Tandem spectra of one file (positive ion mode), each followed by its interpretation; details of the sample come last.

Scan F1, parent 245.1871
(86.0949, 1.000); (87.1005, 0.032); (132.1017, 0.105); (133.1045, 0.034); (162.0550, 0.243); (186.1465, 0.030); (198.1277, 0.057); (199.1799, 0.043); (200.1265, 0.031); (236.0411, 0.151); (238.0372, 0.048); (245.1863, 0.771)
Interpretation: Ion formula C12H25N2O3+; adduct and structure open. Much of the strong signal is not assigned to this ion. Retention time: 2.1 min.

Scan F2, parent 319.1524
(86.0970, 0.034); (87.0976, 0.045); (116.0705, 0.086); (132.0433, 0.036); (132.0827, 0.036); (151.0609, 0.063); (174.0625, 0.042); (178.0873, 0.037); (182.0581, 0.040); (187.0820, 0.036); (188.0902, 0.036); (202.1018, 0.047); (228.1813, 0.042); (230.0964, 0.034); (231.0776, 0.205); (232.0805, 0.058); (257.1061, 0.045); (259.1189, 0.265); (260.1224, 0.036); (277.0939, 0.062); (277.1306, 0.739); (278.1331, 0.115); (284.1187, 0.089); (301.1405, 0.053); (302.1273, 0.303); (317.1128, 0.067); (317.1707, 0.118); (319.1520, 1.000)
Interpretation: Ion formula probably C14H19N6O3+. A better scan would help confirm this. Retention time: 2.1 min.

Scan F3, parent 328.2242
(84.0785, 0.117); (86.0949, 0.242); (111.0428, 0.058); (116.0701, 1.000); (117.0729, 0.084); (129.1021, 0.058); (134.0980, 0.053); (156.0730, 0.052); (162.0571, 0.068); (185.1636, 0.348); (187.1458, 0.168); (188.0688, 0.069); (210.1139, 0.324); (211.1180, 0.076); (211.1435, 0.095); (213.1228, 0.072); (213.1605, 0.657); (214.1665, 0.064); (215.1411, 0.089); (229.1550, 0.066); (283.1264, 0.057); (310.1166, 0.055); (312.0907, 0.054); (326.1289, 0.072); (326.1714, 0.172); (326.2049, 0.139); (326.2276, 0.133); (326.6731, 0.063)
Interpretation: Likely formula C16H29N3O4 ([M+H]+, ion C16H30N3O4+). A better scan would help confirm this. Retention time: 2.2 min.
Ranked candidates for C16H29N3O4 [M+H]+: Ile-Val-Pro, CCC(C)C(N)C(=O)NC(C(=O)N1CCCC1C(=O)O)C(C)C, p=7% | Leu-Val-Pro, CC(C)CC(N)C(=O)NC(C(=O)N1CCCC1C(=O)O)C(C)C, p=5% | none of these, p=88%
Peak assignments: 116.0701 C5H10NO2+ | 129.1021 C6H13N2O+ | 185.1636 C10H21N2O+ | 210.1139 C14H14N2+• | 211.1435 C11H19N2O2+ | 213.1228 C10H17N2O3+ | 229.1550 C11H21N2O3+ (C5H9NO lost)

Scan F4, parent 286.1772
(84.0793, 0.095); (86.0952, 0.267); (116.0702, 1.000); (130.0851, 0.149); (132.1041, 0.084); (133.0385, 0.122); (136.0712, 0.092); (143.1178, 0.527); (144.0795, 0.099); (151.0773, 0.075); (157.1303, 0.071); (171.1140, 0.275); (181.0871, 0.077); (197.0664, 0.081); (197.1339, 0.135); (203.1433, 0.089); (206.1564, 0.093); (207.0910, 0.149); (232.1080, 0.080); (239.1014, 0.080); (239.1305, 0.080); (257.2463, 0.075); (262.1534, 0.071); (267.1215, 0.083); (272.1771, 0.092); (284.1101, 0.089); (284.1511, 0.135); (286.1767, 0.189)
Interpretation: Likely formula C13H23N3O4 ([M+H]+, ion C13H24N3O4+). Likely class: Carboxylic acids and derivatives. Retention time: 2.2 min.
Ranked candidates for C13H23N3O4 [M+H]+: Gly-Leu-Pro, CC(C)CC(NC(=O)CN)C(=O)N1CCCC1C(=O)O, p=14% | Gly-Ile-Pro, CCC(C)C(NC(=O)CN)C(=O)N1CCCC1C(=O)O, p=12% | Ala-Val-Pro, CC(N)C(=O)NC(C(=O)N1CCCC1C(=O)O)C(C)C, p=12% | Ile-Gly-Pro, CCC(C)C(N)C(=O)NCC(=O)N1CCCC1C(=O)O, p=10% | CC(C)CC(N)C(=O)NCC(=O)N1CCCC1C(=O)O, p=10% | none of these, p=42%
Peak assignments: 116.0702 C5H10NO2+ | 130.0851 C6H12NO2+ | 133.0385 C7H5N2O+ | 136.0712 C3H10N3O3+ | 143.1178 C7H15N2O+ | 286.1767 C13H24N3O4+ precursor

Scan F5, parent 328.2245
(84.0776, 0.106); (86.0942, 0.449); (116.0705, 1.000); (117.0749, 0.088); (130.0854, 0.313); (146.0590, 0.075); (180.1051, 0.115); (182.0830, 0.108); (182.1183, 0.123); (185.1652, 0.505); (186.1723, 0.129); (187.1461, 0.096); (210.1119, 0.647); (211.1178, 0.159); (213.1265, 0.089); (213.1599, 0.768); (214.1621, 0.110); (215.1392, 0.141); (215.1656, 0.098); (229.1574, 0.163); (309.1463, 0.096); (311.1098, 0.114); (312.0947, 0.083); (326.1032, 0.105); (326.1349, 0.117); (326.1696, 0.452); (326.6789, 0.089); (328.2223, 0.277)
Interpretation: Likely formula C16H29N3O4 ([M+H]+, ion C16H30N3O4+). A better scan would help confirm this. Retention time: 2.2 min.
Ranked candidates for C16H29N3O4 [M+H]+: Ile-Val-Pro, CCC(C)C(N)C(=O)NC(C(=O)N1CCCC1C(=O)O)C(C)C, p=7% | Leu-Val-Pro, CC(C)CC(N)C(=O)NC(C(=O)N1CCCC1C(=O)O)C(C)C, p=5% | none of these, p=88%
Peak assignments: 116.0705 C5H10NO2+ | 130.0854 C6H12NO2+ | 146.0590 C9H8NO+ | 185.1652 C10H21N2O+ | 210.1119 C11H16NO3+ | 213.1265 C15H17O+ | 213.1599 C11H21N2O2+ | 215.1392 C10H19N2O3+ | 229.1574 C14H19N3+• | 328.2223 C16H30N3O4+ precursor

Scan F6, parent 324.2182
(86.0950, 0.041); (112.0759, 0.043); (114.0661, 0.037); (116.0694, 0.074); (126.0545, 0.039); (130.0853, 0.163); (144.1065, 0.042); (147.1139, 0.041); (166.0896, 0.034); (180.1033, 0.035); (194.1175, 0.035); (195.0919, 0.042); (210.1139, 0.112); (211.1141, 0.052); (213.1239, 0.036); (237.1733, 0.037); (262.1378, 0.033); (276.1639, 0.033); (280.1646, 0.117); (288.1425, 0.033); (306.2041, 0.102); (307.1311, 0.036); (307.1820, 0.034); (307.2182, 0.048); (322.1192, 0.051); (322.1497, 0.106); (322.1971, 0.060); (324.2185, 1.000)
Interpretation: Fragments with one fitting formula: 126.0545 C6H8NO2+, 114.0661 C4H8N3O+, 112.0759 C6H10NO+. No confident formula. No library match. Retention time: 2.2 min.

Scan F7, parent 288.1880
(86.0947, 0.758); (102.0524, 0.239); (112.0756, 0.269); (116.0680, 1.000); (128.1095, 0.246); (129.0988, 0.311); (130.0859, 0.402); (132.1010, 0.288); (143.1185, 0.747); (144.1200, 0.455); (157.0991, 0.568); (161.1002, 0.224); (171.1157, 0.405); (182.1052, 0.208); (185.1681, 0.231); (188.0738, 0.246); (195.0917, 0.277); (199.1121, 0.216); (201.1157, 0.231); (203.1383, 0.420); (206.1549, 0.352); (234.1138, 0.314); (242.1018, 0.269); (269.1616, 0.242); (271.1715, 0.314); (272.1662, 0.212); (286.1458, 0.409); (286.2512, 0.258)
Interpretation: No confident formula. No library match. Retention time: 2.2 min.

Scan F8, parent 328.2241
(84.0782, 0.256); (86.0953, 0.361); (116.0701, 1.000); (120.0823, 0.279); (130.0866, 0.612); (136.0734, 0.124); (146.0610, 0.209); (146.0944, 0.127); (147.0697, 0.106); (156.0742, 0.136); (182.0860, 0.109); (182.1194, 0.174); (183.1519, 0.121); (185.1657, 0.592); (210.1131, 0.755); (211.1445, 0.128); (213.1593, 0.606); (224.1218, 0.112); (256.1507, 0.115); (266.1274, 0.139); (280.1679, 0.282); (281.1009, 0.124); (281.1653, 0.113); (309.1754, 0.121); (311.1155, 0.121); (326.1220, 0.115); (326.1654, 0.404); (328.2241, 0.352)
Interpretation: Ion formula probably C16H30N3O4+. Retention time: 2.2 min.

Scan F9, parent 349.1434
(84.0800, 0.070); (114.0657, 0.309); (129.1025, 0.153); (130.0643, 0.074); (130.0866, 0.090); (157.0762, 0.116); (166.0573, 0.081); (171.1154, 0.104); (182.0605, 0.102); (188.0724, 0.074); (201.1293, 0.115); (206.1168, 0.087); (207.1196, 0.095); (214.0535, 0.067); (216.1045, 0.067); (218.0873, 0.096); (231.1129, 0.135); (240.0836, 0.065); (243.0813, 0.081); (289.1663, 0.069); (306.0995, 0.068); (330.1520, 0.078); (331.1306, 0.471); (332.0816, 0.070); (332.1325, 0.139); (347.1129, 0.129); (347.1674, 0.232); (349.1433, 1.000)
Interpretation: Precursor loses H2O to 331.1306. Fragments with one fitting formula: 157.0762 C10H9N2+, 130.0866 C6H12NO2+, 130.0643 C9H8N+, 129.1025 C6H13N2O+, 114.0657 C4H8N3O+, 84.0800 C5H10N+. Possible markers: 130.0643 (indole methylene). No confident formula. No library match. Retention time: 2.2 min.

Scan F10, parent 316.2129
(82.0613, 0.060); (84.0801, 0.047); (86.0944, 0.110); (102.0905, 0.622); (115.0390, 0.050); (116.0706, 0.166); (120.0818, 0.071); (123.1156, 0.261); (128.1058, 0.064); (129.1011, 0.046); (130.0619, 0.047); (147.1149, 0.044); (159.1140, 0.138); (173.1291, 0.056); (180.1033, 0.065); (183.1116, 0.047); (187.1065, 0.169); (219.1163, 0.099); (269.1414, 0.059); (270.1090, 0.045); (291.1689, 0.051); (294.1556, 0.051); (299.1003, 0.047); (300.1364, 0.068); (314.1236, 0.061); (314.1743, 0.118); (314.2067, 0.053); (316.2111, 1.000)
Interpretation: Ion formula probably C16H30NO5+. Retention time: 2.3 min.
Ranked candidates for C16H29NO5 [M+H]+: COC(=O)CCC(=O)OCCN1C(C)(C)CC(O)CC1(C)C, p=38% | none of these, p=62%
Peak assignments: 84.0801 C5H10N+ | 102.0905 C5H12NO+ | 115.0390 C5H7O3+ | 116.0706 C5H10NO2+ | 123.1156 C9H15+ | 128.1058 C7H14NO+ | 316.2111 C16H30NO5+ precursor

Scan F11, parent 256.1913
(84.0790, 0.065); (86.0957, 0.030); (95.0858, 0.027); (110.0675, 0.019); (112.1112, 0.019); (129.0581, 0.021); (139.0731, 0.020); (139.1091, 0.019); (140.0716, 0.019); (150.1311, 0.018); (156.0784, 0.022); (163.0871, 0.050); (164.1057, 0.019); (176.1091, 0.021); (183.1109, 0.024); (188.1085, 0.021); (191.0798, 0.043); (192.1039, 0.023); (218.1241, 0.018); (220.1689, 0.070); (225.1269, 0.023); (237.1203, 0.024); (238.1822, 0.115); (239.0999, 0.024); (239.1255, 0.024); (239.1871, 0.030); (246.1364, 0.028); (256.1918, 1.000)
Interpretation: Ion formula probably C14H26NO3+. Retention time: 2.3 min.

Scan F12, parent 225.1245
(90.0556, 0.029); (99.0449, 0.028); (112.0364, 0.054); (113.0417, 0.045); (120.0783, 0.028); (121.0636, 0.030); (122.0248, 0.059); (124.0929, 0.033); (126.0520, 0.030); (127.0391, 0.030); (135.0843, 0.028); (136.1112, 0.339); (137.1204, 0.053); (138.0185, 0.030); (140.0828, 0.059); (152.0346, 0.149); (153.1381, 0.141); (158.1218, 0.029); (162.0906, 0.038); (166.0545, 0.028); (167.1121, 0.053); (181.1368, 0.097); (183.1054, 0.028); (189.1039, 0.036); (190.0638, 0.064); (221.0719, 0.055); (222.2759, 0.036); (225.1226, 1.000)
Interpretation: Ion formula probably C11H17N2O3+. Retention time: 2.3 min.
Peak assignments: 90.0556 C3H8NO2+ | 127.0391 C6H7O3+ (C5H10N2 lost) | 136.1112 C9H14N+ (C2H3NO3 lost) | 138.0185 C6H4NO3+ (C5H13N lost) | 152.0346 C7H6NO3+ (C4H11N lost) | 153.1381 C9H17N2+ (C2O3 lost) | 162.0906 C10H12NO+ (CH5NO2 lost) | 225.1226 C11H17N2O3+ precursor

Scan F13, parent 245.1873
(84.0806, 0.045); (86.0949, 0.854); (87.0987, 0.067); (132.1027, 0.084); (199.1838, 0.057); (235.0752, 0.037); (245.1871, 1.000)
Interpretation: Ion formula C12H25N2O3+; adduct and structure open. A better scan would help confirm this. Retention time: 2.3 min.

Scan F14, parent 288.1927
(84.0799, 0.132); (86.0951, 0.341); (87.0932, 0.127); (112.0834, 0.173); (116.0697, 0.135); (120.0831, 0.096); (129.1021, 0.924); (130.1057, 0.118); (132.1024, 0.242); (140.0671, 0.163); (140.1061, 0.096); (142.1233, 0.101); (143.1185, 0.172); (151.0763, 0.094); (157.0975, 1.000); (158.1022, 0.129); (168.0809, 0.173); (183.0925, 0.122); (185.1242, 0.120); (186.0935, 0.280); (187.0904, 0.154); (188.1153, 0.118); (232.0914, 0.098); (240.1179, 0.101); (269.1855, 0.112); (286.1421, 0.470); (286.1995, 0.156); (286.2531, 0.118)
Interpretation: Likely formula C13H25N3O4 ([M+H]+, ion C13H26N3O4+). A better scan would help confirm this. Retention time: 2.3 min.
Ranked candidates for C13H25N3O4 [M+H]+: Gly-Ile-Val, CCC(C)C(NC(=O)CN)C(=O)NC(C(=O)O)C(C)C, p=12% | Val-Gly-Ile, CCC(C)C(NC(=O)CNC(=O)C(N)C(C)C)C(=O)O, p=7% | Gly-Val-Ile, CCC(C)C(NC(=O)C(NC(=O)CN)C(C)C)C(=O)O, p=4% | Ile-Gly-Val, CCC(C)C(N)C(=O)NCC(=O)NC(C(=O)O)C(C)C, p=3% | Val-Gly-Leu, CC(C)CC(NC(=O)CNC(=O)C(N)C(C)C)C(=O)O, p=3% | none of these, p=71%
Peak assignments: 84.0799 C5H10N+ | 116.0697 C5H10NO2+ | 129.1021 C6H13N2O+ | 132.1024 C6H14NO2+ | 140.1061 C8H14NO+ | 142.1233 C8H16NO+ | 143.1185 C7H15N2O+ | 157.0975 C7H13N2O2+

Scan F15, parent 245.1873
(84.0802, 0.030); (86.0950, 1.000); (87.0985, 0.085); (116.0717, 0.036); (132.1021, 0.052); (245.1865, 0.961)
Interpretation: Ion formula C12H25N2O3+; adduct and structure open. A better scan would help confirm this. Retention time: 2.3 min.

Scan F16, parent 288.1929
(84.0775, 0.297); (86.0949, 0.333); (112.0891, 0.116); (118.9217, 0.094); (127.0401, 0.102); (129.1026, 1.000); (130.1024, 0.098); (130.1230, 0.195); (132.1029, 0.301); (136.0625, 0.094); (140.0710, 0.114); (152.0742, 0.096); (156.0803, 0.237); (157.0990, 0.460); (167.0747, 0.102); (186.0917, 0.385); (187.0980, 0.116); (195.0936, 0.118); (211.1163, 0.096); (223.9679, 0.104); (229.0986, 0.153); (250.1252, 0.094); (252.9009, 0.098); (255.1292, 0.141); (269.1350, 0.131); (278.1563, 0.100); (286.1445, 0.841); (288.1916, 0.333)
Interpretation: Ion formula C13H26N3O4+; adduct and structure open. A better scan would help confirm this. Retention time: 2.3 min.

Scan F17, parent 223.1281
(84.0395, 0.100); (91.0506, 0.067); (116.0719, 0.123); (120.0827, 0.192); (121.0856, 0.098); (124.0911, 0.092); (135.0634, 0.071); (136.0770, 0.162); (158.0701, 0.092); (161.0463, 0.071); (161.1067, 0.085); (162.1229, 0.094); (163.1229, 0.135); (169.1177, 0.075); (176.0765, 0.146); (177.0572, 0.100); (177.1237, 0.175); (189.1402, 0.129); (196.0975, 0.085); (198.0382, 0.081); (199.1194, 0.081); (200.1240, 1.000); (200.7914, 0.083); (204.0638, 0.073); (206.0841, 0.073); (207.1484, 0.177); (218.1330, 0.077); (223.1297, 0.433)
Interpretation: Precursor loses H2S to 189.1402. Fragments with one fitting formula: 163.1229 C10H15N2+, 162.1229 C6H16N3O2+, 121.0856 C5H13O3+. No confident formula. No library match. Retention time: 2.3 min.

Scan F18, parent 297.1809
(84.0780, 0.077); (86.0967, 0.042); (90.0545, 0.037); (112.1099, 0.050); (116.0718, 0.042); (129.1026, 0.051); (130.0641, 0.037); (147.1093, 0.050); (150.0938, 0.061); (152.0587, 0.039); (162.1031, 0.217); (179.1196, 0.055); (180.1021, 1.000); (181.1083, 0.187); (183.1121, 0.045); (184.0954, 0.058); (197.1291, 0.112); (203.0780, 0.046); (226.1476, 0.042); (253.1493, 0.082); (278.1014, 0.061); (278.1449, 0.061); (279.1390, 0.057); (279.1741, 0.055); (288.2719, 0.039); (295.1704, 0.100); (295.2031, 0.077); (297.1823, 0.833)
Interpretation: Fragments with one fitting formula: 129.1026 C6H13N2O+. Ranked ion formulas (unconfirmed): C15H25N2O4+ (31% of fragment height). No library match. Retention time: 2.3 min.

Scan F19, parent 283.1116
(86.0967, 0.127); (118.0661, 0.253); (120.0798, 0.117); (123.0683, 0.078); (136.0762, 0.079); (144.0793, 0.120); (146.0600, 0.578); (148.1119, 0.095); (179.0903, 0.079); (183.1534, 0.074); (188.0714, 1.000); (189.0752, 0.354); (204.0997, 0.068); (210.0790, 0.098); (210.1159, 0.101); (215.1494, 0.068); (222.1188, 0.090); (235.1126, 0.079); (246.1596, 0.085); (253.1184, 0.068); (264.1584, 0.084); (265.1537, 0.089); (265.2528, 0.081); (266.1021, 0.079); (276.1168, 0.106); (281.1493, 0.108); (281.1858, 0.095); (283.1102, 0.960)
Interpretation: Fragments with one fitting formula: 148.1119 C10H14N+, 136.0762 C8H10NO+, 86.0967 C5H12N+. No confident formula. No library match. Retention time: 2.3 min.

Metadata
Sample origin: Mus musculus
MS platform: maXis
Run details: genotype: Iga knockout; extract: ethanol-water (9:1); treatment: normal chow diet; antibiotics: none; health: no IgA; time: 6 months; strain: C57Bl/6; method: reverse phase C18, ESI positive, maXis Impact HD; material: feces
Title: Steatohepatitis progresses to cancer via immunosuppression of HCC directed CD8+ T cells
